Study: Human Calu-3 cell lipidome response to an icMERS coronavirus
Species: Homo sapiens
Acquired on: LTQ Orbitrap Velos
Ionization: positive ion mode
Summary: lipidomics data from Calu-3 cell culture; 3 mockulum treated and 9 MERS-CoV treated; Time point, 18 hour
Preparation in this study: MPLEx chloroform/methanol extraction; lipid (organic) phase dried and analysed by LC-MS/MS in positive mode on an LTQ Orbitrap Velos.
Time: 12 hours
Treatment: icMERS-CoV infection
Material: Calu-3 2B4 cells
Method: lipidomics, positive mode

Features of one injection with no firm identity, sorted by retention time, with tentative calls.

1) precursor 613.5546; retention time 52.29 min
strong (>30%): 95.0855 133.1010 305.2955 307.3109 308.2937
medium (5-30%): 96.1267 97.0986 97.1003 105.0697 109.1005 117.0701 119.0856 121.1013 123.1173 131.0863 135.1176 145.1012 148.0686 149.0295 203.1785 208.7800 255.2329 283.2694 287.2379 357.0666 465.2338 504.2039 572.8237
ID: Ion formula probably C41H73O3+.

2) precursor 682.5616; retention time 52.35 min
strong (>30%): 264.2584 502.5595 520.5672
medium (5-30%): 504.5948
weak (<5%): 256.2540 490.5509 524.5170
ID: Likely inorganic or metal-containing ion. Estimated probability 0.80.

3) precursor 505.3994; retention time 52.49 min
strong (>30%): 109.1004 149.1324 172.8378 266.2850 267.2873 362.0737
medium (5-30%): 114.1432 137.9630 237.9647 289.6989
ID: Ion formula probably C30H53N2O4+.

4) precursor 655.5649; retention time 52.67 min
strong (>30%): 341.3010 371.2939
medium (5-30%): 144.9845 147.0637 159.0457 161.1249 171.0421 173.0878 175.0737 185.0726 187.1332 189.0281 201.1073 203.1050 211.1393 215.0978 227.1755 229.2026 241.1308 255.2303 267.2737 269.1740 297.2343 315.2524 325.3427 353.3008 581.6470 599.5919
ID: The ion is C43H75O4+. A better scan would help confirm this.

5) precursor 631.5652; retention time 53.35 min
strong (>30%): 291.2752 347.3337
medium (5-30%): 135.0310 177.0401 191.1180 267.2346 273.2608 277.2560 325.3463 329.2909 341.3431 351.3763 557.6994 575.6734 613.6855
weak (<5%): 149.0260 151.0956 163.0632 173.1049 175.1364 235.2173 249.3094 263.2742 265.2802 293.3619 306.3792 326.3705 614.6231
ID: Ion formula probably C41H75O4+.

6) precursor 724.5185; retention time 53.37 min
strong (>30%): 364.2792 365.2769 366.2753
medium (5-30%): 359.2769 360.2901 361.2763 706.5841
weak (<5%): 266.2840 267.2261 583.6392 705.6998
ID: Ion formula probably C41H73NO7P+. What was isolated is the M+2 isotope of that ion.

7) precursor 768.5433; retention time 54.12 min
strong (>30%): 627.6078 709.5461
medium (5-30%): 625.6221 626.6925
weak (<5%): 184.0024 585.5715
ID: The ion is C43H77NO8P+. What was isolated is the M+2 isotope of that ion.

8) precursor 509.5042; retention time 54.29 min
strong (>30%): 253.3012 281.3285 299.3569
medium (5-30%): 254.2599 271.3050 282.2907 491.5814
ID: The ion is C32H65N2O2+. A better scan would help confirm this.

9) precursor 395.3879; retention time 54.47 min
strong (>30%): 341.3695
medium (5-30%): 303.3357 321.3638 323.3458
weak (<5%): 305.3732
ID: Ion formula probably C26H51O2+. A better scan would help confirm this. Some main peaks are unassigned, so the spectrum may be mixed.

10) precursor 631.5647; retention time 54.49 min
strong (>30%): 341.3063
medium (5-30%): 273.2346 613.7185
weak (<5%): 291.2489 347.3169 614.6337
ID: C41H75O4+; most likely C41H76O5 as [M+H-H2O]+. No structure assigned. Class: Glycerolipids. A better scan would help confirm this. Estimated probability 0.85.
Peak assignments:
  341.3063 C21H41O3+

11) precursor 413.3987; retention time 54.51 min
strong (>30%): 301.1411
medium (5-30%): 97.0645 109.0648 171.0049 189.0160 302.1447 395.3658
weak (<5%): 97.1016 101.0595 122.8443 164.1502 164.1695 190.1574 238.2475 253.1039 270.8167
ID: Ion formula probably C26H53O3+. A better scan would help confirm this.

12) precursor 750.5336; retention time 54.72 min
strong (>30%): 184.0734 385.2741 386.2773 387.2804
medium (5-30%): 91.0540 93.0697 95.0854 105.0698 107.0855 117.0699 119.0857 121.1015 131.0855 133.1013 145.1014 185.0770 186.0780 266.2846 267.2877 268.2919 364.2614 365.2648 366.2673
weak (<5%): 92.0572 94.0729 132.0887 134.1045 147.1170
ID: Small ions: 145.1014 C11H13+, 133.1013 C10H13+, 131.0855 C10H11+, 121.1015 C9H13+, 119.0857 C9H11+, 117.0699 C9H9+, 107.0855 C8H11+, 105.0698 C8H9+, 95.0854 C7H11+, 93.0697 C7H9+, 91.0540 C7H7+. Formula: undetermined. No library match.

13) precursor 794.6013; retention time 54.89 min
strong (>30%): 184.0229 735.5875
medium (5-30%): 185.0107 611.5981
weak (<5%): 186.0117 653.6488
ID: Ion formula probably C46H85NO7P+. A better scan would help confirm this.

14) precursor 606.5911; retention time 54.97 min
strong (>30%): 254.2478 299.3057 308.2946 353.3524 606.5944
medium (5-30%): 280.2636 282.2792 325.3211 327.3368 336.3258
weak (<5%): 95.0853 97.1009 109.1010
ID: Ranked ion formulas (unconfirmed): C38H76N3O2+ 0.08. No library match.

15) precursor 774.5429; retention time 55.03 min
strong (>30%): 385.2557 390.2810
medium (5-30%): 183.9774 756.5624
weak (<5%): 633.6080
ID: Ion formula probably C45H77NO7P+.
